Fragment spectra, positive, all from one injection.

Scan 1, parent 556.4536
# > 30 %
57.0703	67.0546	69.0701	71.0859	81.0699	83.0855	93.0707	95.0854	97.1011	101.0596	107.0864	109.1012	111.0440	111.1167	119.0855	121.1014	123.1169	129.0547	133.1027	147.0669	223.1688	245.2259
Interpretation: Best ion formula, uncertain: C32H62NO6+. Another ion of the same compound would help confirm this. (p = 0.61). RT = 340 s.
Fragment ions: 57.0703: C4H9+ | 67.0546: C5H7+ | 69.0701: C5H9+ | 71.0859: C5H11+ | 81.0699: C6H9+ | 83.0855: C6H11+ | 93.0707: C7H9+ | 95.0854: C7H11+ | 97.1011: C7H13+ | 101.0596: C5H9O2+ | 107.0864: C8H11+ | 109.1012: C8H13+ | 111.0440: C6H7O2+ | 111.1167: C8H15+ | 119.0855: C9H11+ | 121.1014: C9H13+ | 123.1169: C9H15+ | 129.0547: C6H9O3+ | 223.1688: C14H23O2+ | 245.2259: C18H29+

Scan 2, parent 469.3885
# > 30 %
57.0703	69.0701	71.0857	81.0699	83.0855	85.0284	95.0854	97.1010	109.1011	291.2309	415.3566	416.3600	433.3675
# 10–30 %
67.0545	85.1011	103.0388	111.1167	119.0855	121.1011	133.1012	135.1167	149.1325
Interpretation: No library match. Formula candidates: C28H53O5+ 0.57. Top candidate: [M+H]+ of C28H52O5. Assuming C28H53O5+: fragments: 433.3675 C28H49O3+, 415.3566 C28H47O2+, 149.1325 C11H17+, 135.1167 C10H15+, 133.1012 C10H13+, 121.1011 C9H13+, 119.0855 C9H11+, 111.1167 C8H15+, 109.1011 C8H13+, 103.0388 C4H7O3+, 97.1010 C7H13+, 95.0854 C7H11+, 85.1011 C6H13+, 85.0284 C4H5O2+, 83.0855 C6H11+, 81.0699 C6H9+, 71.0857 C5H11+, 69.0701 C5H9+, 67.0545 C5H7+, 57.0703 C4H9+. Losses from the precursor: 2 H2O to 433.3675, 3 H2O to 415.3566. RT = 340 s

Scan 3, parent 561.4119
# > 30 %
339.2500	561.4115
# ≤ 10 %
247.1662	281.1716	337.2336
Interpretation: Best ion formula, uncertain: C32H58NaO6+. (p = 0.75). RT = 340 s.
Fragment ions: 247.1662: C14H24NaO2+ | 281.1716: C14H26NaO4+ | 339.2500: C18H36NaO4+ | 561.4115: C32H58NaO6+ precursor

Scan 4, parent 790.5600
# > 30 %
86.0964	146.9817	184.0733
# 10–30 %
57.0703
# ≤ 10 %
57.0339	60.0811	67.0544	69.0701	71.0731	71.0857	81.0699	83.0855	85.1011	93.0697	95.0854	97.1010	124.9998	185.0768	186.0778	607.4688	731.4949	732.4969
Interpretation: C42H81NO10P+; most likely C42H80NO10P as [M+H]+. No structure assigned. Likely class: Glycerophospholipids. This scan alone may not settle the call. (p = 0.84). RT = 341 s.
Fragment ions: 57.0703: C4H9+ | 71.0857: C5H11+ | 81.0699: C6H9+ | 85.1011: C6H13+ | 86.0964: C5H12N+ | 95.0854: C7H11+ | 124.9998: C2H6O4P+ | 184.0733: C5H15NO4P+

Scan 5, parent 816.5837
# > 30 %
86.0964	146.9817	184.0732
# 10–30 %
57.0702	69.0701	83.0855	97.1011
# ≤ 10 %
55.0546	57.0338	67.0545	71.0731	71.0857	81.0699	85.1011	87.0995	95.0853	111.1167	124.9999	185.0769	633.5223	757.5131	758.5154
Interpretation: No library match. No formula scored well. Fragments with one fitting formula: 97.1011 C7H13+, 95.0853 C7H11+, 86.0964 C5H12N+, 85.1011 C6H13+, 83.0855 C6H11+, 81.0699 C6H9+, 71.0857 C5H11+, 69.0701 C5H9+, 57.0702 C4H9+, 55.0546 C4H7+. RT = 342 s

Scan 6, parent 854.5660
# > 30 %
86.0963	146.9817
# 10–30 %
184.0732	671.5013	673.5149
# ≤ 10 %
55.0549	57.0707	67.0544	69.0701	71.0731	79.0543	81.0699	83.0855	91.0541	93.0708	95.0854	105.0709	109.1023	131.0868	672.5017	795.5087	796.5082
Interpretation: C48H82NNaO8P+; most likely C48H82NO8P as [M+Na]+. No structure assigned. Likely class: Glycerophospholipids. (p = 0.89). RT = 342 s.
Fragment ions: 67.0544: C5H7+ | 69.0701: C5H9+ | 79.0543: C6H7+ | 81.0699: C6H9+ | 83.0855: C6H11+ | 86.0963: C5H12N+ | 91.0541: C7H7+ | 93.0708: C7H9+ | 95.0854: C7H11+ | 109.1023: C8H13+ | 146.9817: C2H5NaO4P+

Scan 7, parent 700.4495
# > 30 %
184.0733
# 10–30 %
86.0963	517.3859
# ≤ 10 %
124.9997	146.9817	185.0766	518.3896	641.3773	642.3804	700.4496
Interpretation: Best ion formula, uncertain: C35H68NNaO9P+. (p = 0.62). RT = 343 s.
Fragment ions: 86.0963: C5H12N+ | 146.9817: C2H5NaO4P+ | 641.3773: C32H59NaO9P+ | 700.4496: C35H68NNaO9P+ precursor

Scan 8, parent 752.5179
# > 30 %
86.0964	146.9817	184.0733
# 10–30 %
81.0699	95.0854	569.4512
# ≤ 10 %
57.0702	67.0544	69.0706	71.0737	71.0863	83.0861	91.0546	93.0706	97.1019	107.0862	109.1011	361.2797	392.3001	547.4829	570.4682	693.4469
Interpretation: C40H76NNaO8P+; most likely C40H76NO8P as [M+Na]+. No structure assigned. Likely class: Glycerophospholipids. (p = 0.87). RT = 343 s.
Fragment ions: 57.0702: C4H9+ | 67.0544: C5H7+ | 69.0706: C5H9+ | 71.0863: C5H11+ | 81.0699: C6H9+ | 86.0964: C5H12N+ | 93.0706: C7H9+ | 95.0854: C7H11+ | 109.1011: C8H13+ | 146.9817: C2H5NaO4P+ | 693.4469: C37H67NaO8P+

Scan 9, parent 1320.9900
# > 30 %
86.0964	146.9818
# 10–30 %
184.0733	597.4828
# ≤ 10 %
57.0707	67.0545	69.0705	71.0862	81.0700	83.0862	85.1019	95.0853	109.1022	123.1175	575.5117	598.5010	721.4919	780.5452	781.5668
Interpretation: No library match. No formula scored well. Fragments with one fitting formula: 95.0853 C7H11+, 86.0964 C5H12N+, 81.0700 C6H9+, 67.0545 C5H7+. RT = 344 s

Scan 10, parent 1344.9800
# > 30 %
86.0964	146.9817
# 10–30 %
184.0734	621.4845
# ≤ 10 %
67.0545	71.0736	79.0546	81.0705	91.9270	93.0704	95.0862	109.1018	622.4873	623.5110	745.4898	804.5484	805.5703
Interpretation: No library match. No formula scored well. Fragments with one fitting formula: 95.0862 C7H11+, 86.0964 C5H12N+, 67.0545 C5H7+. RT = 344 s

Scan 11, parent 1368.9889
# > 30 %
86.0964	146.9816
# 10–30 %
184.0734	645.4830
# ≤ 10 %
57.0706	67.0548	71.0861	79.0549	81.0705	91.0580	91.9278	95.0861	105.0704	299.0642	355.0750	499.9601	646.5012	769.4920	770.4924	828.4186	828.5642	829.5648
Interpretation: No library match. No formula scored well. Fragments with one fitting formula: 86.0964 C5H12N+, 81.0705 C6H9+. RT = 344 s

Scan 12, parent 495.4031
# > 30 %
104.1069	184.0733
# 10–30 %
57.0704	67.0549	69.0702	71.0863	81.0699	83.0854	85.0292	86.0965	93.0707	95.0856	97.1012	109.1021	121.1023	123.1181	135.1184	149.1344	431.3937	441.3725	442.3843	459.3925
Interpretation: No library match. No formula scored well. Losses from the precursor: 3 H2O to 441.3725. Fragments with one fitting formula: 121.1023 C9H13+, 109.1021 C8H13+, 104.1069 C5H14NO+, 97.1012 C7H13+, 95.0856 C7H11+, 93.0707 C7H9+, 86.0965 C5H12N+, 85.0292 C4H5O2+, 83.0854 C6H11+, 81.0699 C6H9+, 71.0863 C5H11+, 69.0702 C5H9+, 67.0549 C5H7+, 57.0704 C4H9+. RT = 344 s

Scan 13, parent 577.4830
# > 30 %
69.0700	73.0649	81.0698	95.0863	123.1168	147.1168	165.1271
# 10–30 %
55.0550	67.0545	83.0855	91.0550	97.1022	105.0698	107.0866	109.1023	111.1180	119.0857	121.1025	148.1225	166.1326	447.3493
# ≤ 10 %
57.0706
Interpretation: A weak lead: FA 36:3;O4, C36H66O6, [M+H-H2O]+. This scan alone may not settle the call. (p = 0.50). RT = 345 s.
Fragment ions: 55.0550: C4H7+ | 57.0706: C4H9+ | 67.0545: C5H7+ | 69.0700: C5H9+ | 73.0649: C4H9O+ | 81.0698: C6H9+ | 83.0855: C6H11+ | 91.0550: C7H7+ | 95.0863: C7H11+ | 97.1022: C7H13+ | 105.0698: C8H9+ | 107.0866: C8H11+ | 109.1023: C8H13+ | 119.0857: C9H11+ | 123.1168: C9H15+ | 147.1168: C11H15+ | 165.1271: C11H17O+ | 447.3493: C28H47O4+

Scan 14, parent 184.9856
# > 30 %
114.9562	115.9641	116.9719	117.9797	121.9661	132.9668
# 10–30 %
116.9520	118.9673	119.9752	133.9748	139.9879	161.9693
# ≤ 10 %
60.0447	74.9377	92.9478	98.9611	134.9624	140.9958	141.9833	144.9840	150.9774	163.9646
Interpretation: Likely inorganic or metal-containing ion. (p = 0.80). RT = 347 s

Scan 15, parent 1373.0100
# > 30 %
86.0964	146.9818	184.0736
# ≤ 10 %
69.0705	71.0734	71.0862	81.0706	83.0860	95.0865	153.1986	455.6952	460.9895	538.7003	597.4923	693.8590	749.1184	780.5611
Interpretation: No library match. No formula scored well. Fragments with one fitting formula: 95.0865 C7H11+, 86.0964 C5H12N+. RT = 347 s

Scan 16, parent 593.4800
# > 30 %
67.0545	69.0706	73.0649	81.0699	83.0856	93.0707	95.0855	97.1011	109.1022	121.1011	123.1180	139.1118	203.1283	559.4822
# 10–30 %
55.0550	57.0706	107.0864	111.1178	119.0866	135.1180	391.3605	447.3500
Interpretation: Best ion formula, uncertain: C36H65O6+. This scan alone may not settle the call. (p = 0.71). RT = 347 s.
Fragment ions: 55.0550: C4H7+ | 57.0706: C4H9+ | 67.0545: C5H7+ | 69.0706: C5H9+ | 73.0649: C4H9O+ | 81.0699: C6H9+ | 83.0856: C6H11+ | 93.0707: C7H9+ | 95.0855: C7H11+ | 97.1011: C7H13+ | 107.0864: C8H11+ | 109.1022: C8H13+ | 111.1178: C8H15+ | 119.0866: C9H11+ | 121.1011: C9H13+ | 139.1118: C9H15O+ | 203.1283: C10H19O4+

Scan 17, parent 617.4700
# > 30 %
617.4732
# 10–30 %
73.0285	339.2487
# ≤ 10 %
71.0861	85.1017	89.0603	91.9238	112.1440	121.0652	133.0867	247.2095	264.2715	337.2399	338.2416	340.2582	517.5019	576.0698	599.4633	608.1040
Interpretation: Best ion formula, uncertain: C36H66NaO6+. Another ion of the same compound would help confirm this. (p = 0.52). RT = 348 s.
Fragment ions: 71.0861: C5H11+ | 73.0285: C3H5O2+ | 85.1017: C6H13+ | 121.0652: C8H9O+ | 339.2487: C18H36NaO4+ | 599.4633: C36H64NaO5+ | 617.4732: C36H66NaO6+ precursor

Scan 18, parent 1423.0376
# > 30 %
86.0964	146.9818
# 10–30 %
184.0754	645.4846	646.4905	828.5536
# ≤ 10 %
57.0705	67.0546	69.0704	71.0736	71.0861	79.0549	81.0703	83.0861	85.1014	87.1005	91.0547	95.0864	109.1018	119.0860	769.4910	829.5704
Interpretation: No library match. No formula scored well. Fragments with one fitting formula: 95.0864 C7H11+, 86.0964 C5H12N+. RT = 349 s

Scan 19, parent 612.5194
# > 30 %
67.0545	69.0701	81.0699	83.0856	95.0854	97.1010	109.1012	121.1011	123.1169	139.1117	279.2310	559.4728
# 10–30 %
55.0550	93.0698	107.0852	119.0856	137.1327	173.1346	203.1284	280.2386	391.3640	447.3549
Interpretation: Probably FA 36:3;O4, C36H66O6, as [M+NH4]+. (p = 0.81). RT = 349 s.
Fragment ions: 55.0550: C4H7+ | 67.0545: C5H7+ | 69.0701: C5H9+ | 81.0699: C6H9+ | 83.0856: C6H11+ | 93.0698: C7H9+ | 95.0854: C7H11+ | 97.1010: C7H13+ | 107.0852: C8H11+ | 109.1012: C8H13+ | 119.0856: C9H11+ | 121.1011: C9H13+ | 123.1169: C9H15+ | 137.1327: C10H17+ | 139.1117: C9H15O+ | 203.1284: C10H19O4+ | 279.2310: C18H31O2+ | 559.4728: C36H63O4+

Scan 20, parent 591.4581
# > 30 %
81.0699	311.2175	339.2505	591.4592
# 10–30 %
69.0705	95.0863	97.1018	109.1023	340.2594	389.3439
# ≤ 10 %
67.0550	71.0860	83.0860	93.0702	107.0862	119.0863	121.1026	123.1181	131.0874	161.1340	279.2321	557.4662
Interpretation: Best ion formula, uncertain: C36H63O6+. This scan alone may not settle the call. (p = 0.52). RT = 349 s.
Fragment ions: 67.0550: C5H7+ | 69.0705: C5H9+ | 71.0860: C5H11+ | 81.0699: C6H9+ | 83.0860: C6H11+ | 93.0702: C7H9+ | 95.0863: C7H11+ | 97.1018: C7H13+ | 107.0862: C8H11+ | 119.0863: C9H11+ | 279.2321: C18H31O2+ | 339.2505: C20H35O4+ | 389.3439: C26H45O2+ | 591.4592: C36H63O6+ precursor

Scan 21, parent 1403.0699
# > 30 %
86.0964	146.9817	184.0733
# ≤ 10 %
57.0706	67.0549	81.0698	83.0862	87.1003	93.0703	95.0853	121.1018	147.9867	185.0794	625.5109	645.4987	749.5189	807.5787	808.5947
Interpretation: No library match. No formula scored well. Fragments with one fitting formula: 95.0853 C7H11+, 86.0964 C5H12N+, 81.0698 C6H9+. RT = 350 s

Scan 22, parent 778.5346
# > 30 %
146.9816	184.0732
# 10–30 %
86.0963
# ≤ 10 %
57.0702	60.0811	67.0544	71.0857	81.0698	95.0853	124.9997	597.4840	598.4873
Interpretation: Best ion formula, uncertain: C42H78NNaO8P+. Likely class: Glycerophospholipids. (p = 0.57). RT = 350 s.
Fragment ions: 86.0963: C5H12N+ | 95.0853: C7H11+ | 146.9816: C2H5NaO4P+

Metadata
Source: Homo sapiens
Mass spectrometer: Q Exactive
Study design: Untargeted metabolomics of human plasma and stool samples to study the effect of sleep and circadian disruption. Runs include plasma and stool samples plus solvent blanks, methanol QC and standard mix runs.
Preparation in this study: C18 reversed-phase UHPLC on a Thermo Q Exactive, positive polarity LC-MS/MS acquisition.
Method: C18 RP-UHPLC, positive mode, Q Exactive
Material: blood plasma
Data set: ONR HumanStudy
